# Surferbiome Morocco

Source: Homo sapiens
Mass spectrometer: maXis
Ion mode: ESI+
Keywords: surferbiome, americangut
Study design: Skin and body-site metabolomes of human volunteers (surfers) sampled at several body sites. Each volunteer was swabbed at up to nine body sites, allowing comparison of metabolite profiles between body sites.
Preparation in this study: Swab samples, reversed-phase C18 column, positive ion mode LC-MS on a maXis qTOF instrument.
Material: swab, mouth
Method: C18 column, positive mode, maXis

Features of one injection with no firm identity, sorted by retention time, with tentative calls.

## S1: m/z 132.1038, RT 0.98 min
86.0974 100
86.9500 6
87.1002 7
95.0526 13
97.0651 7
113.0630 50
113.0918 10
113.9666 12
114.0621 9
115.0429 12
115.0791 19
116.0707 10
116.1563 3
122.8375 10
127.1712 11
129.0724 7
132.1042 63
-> Tentative composition C6H14NO2+. A better scan would help confirm this.

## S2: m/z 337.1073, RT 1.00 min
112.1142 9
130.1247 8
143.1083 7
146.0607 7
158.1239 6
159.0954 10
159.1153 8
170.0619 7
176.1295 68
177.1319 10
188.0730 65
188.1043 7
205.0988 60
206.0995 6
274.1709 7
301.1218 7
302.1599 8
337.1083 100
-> Tentative composition C18H18NaO5+. This ion alone may not settle the call.

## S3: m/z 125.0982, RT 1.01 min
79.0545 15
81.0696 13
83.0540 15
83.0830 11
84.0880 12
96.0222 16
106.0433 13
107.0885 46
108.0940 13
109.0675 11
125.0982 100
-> Ion formula C8H13O+; adduct and structure open. A better scan would help confirm this.
